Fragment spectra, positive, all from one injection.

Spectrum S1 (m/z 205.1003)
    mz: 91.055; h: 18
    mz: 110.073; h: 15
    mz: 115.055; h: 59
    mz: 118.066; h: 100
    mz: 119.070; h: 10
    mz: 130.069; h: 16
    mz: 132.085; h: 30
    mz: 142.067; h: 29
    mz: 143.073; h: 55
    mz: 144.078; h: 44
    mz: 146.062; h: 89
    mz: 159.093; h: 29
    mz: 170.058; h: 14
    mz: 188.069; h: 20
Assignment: C11H13N2O2+; most likely C11H12N2O2 as [M+H]+. No structure assigned. Retention 1.7 min.
Assigned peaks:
- 91.055 = C7H7+
- 115.055 = C9H7+ (C2H6N2O2 lost)
- 118.066 = C8H8N+ (C3H5NO2 lost)
- 159.093 = C10H11N2+ (CH2O2 lost)
- 188.069 = C11H10NO2+ (NH3 lost)
Structure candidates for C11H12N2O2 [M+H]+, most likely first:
- Tryptophan, NC(Cc1c[nH]c2ccccc12)C(=O)O (21%)
- none of these (79%)

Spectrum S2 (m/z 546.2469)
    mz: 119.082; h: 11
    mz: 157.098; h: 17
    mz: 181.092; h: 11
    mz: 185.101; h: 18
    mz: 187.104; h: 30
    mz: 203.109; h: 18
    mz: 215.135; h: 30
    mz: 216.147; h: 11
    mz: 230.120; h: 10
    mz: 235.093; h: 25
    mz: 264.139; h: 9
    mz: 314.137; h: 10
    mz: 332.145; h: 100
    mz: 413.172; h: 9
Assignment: C22H36N5O11+; most likely C22H35N5O11 as [M+H]+. No structure assigned. Likely class: Polypeptides. A better scan would help confirm this. Retention 1.7 min.
Assigned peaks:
- 119.082 = C4H11N2O2+
- 157.098 = C7H13N2O2+
- 181.092 = C4H13N4O4+
- 203.109 = C13H15O2+
- 230.120 = C14H16NO2+
- 235.093 = C8H15N2O6+
- 264.139 = C18H18NO+
- 314.137 = C13H20N3O6+
- 413.172 = C15H29N2O11+
Structure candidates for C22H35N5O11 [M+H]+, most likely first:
- CC(C)C(NC(=O)C(N)CC(=O)O)C(=O)N1CCCC1C(=O)NC(CO)C(=O)NC(CCC(=O)O)C(=O)O (in silico) (15%)
- none of these (85%)

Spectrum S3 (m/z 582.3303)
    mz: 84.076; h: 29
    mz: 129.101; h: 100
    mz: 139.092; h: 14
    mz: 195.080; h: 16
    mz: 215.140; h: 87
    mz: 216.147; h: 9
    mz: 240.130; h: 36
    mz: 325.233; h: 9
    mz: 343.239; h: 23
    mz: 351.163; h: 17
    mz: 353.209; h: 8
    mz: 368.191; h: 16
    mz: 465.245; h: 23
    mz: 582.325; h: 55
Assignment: C26H44N7O8+; most likely C26H43N7O8 as [M+H]+. No structure assigned. Likely class: Polypeptides. Retention 1.7 min.
Assigned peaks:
- 129.101 = C6H13N2O+
- 195.080 = C14H11O+
- 215.140 = C10H19N2O3+
- 240.130 = C6H18N5O5+
- 343.239 = C21H31N2O2+
- 582.325 = C26H44N7O8+ (precursor)
Structure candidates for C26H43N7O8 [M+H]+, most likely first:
- CC(C)C(NC(=O)C1CCCN1C(=O)C(CCCCN)NC(=O)C(CCC(N)=O)NC(=O)C1CCC(=O)N1)C(=O)O (in silico) (17%)
- none of these (83%)

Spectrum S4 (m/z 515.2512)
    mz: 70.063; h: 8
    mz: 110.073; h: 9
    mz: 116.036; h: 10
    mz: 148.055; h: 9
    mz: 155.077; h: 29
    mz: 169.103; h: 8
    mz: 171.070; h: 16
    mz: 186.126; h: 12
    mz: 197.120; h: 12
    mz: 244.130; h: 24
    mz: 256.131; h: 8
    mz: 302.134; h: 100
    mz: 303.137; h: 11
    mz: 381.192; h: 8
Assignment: C21H35N6O9+; most likely C21H34N6O9 as [M+H]+. No structure assigned. Likely class: Carboxylic acids and derivatives. A better scan would help confirm this. Retention 1.7 min.
Assigned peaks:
- 302.134 = C12H20N3O6+
Structure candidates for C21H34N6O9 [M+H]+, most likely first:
- CC(C)C(NC(=O)C(N)CC(N)=O)C(=O)N1CCCC1C(=O)NCC(=O)NC(CCC(=O)O)C(=O)O (in silico) (17%)
- none of these (83%)

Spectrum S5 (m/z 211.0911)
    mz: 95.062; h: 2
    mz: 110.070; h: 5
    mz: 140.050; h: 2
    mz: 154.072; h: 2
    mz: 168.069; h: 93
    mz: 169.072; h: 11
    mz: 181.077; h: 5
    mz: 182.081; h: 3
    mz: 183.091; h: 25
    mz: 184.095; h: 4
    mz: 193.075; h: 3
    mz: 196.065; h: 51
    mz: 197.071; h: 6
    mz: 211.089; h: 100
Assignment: Ion formula probably C10H15N2OS+. Another ion of the same compound would help confirm this. Retention 1.8 min.

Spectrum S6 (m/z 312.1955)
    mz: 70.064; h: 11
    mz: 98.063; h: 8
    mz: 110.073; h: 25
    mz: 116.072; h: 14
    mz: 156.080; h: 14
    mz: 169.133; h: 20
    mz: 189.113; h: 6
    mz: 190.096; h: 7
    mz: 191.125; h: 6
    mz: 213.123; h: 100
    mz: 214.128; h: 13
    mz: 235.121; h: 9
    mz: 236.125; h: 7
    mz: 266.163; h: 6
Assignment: [M+H]+ of C15H25N3O4; a weak lead is Val-pro-pro, CC(C)C(N)C(=O)N1CCCC1C(=O)N1CCCC1C(=O)O or something close to it. A better scan would help confirm this. Retention 1.8 min.
Assigned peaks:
- 70.064 = C4H8N+
- 116.072 = C5H10NO2+
- 156.080 = C11H10N+
- 169.133 = C9H17N2O+
- 189.113 = C9H17O4+
- 213.123 = C10H17N2O3+ (C5H9NO lost)
Structure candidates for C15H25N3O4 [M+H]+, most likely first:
- Val-pro-pro, CC(C)C(N)C(=O)N1CCCC1C(=O)N1CCCC1C(=O)O (32%)
- none of these (68%)

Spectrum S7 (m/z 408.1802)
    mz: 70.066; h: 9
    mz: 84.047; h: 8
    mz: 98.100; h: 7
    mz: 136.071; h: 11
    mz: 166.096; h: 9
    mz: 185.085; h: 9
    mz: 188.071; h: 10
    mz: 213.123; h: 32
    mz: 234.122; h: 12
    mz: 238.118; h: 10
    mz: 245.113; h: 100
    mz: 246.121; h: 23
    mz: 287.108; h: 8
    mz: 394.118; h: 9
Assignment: C19H26N3O7+; most likely C19H25N3O7 as [M+H]+. No structure assigned. A better scan would help confirm this. Retention 1.8 min.
Assigned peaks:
- 70.066 = C4H8N+
- 136.071 = C3H10N3O3+
- 166.096 = C8H12N3O+
- 188.071 = C11H10NO2+
- 213.123 = C10H17N2O3+
- 238.118 = C11H16N3O3+
- 245.113 = C10H17N2O5+
Structure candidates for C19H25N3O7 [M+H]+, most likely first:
- Tyr-Pro-Glu, NC(Cc1ccc(O)cc1)C(=O)N1CCCC1C(=O)NC(CCC(=O)O)C(=O)O (22%)
- Tyr-Glu-Pro, NC(Cc1ccc(O)cc1)C(=O)NC(CCC(=O)O)C(=O)N1CCCC1C(=O)O (4%)
- COC(=O)CC(NC(=O)C1CCCN1C(=O)C(N)Cc1ccc(O)cc1)C(=O)O (in silico) (3%)
- none of these (71%)

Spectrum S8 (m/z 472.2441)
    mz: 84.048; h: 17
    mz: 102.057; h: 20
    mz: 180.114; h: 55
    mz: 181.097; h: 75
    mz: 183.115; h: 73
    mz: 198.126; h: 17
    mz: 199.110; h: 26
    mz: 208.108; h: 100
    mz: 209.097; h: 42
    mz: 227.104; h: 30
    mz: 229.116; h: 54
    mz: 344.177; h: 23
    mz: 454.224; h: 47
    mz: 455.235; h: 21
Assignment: Ion formula probably C20H34N5O8+. A better scan would help confirm this. Retention 1.8 min.
Assigned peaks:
- 180.114 = C9H14N3O+
- 181.097 = C9H13N2O2+
- 183.115 = C14H15+
- 198.126 = C14H16N+
- 199.110 = C14H15O+
- 208.108 = C10H14N3O2+
- 209.097 = C15H13O+
- 344.177 = C10H26N5O8+
- 454.224 = C20H32N5O7+ (H2O lost)

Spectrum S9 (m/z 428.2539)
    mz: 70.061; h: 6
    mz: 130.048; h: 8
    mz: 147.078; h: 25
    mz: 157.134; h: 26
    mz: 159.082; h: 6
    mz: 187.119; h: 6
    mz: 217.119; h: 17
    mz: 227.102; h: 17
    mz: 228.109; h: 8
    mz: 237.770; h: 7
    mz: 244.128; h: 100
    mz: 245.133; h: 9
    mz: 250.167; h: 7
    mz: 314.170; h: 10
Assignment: C19H34N5O6+; most likely C19H33N5O6 as [M+H]+. No structure assigned. Likely class: Polypeptides. A better scan would help confirm this. Retention 1.8 min.
Assigned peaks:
- 147.078 = C5H11N2O3+
- 157.134 = C8H17N2O+
- 187.119 = C7H15N4O2+
- 217.119 = C9H17N2O4+
- 227.102 = C10H15N2O4+
- 228.109 = C8H14N5O3+
- 314.170 = C14H24N3O5+
Structure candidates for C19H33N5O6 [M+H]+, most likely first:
- CCC(C)C(NC(=O)C(C)N)C(=O)N1CCCC1C(=O)NC(CCC(N)=O)C(=O)O (in silico) (11%)
- CC(C)CC(NC(=O)C(C)N)C(=O)N1CCCC1C(=O)NC(CCC(N)=O)C(=O)O (in silico) (7%)
- none of these (82%)

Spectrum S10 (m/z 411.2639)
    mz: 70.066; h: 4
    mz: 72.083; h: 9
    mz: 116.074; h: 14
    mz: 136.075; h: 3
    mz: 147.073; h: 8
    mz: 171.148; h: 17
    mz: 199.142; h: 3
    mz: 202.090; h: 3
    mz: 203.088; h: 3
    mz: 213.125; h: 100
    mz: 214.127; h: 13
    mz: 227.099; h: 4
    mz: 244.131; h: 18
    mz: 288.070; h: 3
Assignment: [M+H]+ of C20H34N4O5; a weak lead is CC(C)C(N)C(=O)NC(C(=O)N1CCCC1C(=O)N1CCCC1C(=O)O)C(C)C or something close to it. Likely class: Polypeptides. Retention 1.9 min.
Assigned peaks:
- 70.066 = C4H8N+
- 171.148 = C9H19N2O+
- 244.131 = C10H18N3O4+
Structure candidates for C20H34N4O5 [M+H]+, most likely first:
- CC(C)C(N)C(=O)NC(C(=O)N1CCCC1C(=O)N1CCCC1C(=O)O)C(C)C (67%)
- none of these (33%)

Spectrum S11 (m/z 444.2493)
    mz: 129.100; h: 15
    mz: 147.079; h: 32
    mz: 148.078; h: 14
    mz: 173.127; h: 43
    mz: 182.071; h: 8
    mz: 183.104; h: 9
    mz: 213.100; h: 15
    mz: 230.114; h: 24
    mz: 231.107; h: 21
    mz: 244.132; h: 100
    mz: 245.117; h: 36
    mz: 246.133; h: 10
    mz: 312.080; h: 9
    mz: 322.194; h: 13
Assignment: C19H34N5O7+; most likely C19H33N5O7 as [M+H]+. No structure assigned. A better scan would help confirm this. Retention 1.9 min.
Assigned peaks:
- 147.079 = C10H11O+
- 182.071 = C11H8N3+
- 230.114 = C9H16N3O4+
- 231.107 = C8H15N4O4+
- 244.132 = C15H18NO2+
- 246.133 = C11H20NO5+
- 322.194 = C13H28N3O6+
Structure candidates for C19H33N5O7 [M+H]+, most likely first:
- CC(C)C(NC(=O)C(N)C(C)O)C(=O)N1CCCC1C(=O)NC(CCC(N)=O)C(=O)O (in silico) (6%)
- CCC(C)C(NC(=O)C(N)CO)C(=O)N1CCCC1C(=O)NC(CCC(N)=O)C(=O)O (in silico) (4%)
- none of these (90%)

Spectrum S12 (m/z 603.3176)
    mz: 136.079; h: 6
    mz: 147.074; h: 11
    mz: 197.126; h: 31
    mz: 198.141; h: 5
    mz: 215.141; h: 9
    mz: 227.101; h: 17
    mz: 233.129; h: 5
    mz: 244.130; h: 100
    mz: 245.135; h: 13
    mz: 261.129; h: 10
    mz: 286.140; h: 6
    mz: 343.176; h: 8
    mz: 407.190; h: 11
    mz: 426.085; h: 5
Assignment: Ion formula probably C29H43N6O8+. A better scan would help confirm this. Retention 2.0 min.
Assigned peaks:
- 233.129 = C13H17N2O2+
- 244.130 = C10H18N3O4+
- 286.140 = C12H20N3O5+
Structure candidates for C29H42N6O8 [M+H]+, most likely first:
- CC(C)C(N)C(=O)N1CCCC1C(=O)NC(Cc1ccc(O)cc1)C(=O)N1CCCC1C(=O)NC(CCC(N)=O)C(=O)O (24%)
- CC(C)C(NC(=O)C1CCCN1)C(=O)NC(Cc1ccc(O)cc1)C(=O)NC(CCC(N)=O)C(=O)N1CCCC1C(=O)O (in silico) (4%)
- none of these (72%)

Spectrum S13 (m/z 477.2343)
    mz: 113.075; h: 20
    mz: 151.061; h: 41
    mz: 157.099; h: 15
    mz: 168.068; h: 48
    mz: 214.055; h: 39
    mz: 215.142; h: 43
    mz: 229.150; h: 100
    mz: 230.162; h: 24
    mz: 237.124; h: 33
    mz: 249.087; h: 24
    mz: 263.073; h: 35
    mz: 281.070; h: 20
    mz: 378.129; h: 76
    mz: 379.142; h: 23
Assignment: Ion formula probably C20H37N4O7S+. A better scan would help confirm this. Retention 2.0 min.
Assigned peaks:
- 157.099 = C7H13N2O2+
- 168.068 = C5H14NO3S+
- 215.142 = C15H19O+
- 229.150 = C10H21N4S+
- 237.124 = C12H17N2O3+
- 249.087 = C12H13N2O4+
- 281.070 = C10H17O7S+
- 378.129 = C14H24N3O7S+ (C6H13N lost)
- 379.142 = C17H23N4O4S+ (C3H14O3 lost)

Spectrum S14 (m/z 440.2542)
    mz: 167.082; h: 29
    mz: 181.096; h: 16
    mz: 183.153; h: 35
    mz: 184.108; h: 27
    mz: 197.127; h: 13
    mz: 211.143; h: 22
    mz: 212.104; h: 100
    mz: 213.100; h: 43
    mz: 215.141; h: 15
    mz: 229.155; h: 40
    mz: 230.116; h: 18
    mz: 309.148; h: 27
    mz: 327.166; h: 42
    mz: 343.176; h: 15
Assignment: C20H34N5O6+; most likely C20H33N5O6 as [M+H]+. No structure assigned. A better scan would help confirm this. Retention 2.0 min.
Assigned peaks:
- 167.082 = C8H11N2O2+
- 181.096 = C9H13N2O2+
- 184.108 = C8H14N3O2+
- 197.127 = C10H17N2O2+
- 211.143 = C11H19N2O2+
- 212.104 = C9H14N3O3+
- 229.155 = C11H21N2O3+
- 327.166 = C14H23N4O5+
- 343.176 = C18H23N4O3+ (C2H11NO3 lost)
Structure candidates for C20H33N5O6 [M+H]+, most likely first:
- CCC(C)C(N)C(=O)N1CCCC1C(=O)NC(CC(N)=O)C(=O)N1CCCC1C(=O)O (in silico) (5%)
- CC(C)CC(N)C(=O)N1CCCC1C(=O)NC(CC(N)=O)C(=O)N1CCCC1C(=O)O (in silico) (5%)
- none of these (90%)

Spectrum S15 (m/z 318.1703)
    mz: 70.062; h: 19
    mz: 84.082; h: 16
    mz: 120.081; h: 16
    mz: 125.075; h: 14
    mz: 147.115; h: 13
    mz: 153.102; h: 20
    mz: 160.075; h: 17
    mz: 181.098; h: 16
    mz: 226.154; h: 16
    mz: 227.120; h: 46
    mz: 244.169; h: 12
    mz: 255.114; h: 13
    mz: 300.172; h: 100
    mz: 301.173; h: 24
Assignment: Ion formula probably C18H24NO4+. A better scan would help confirm this. Much of the strong signal is not assigned to this ion. Retention 2.0 min.

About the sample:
Sample origin: Pseudomonas aeruginosa
Mass spectrometer: microTOF LC
Strain: PA14
Extract: ethyl acetate/methanol
Genotype: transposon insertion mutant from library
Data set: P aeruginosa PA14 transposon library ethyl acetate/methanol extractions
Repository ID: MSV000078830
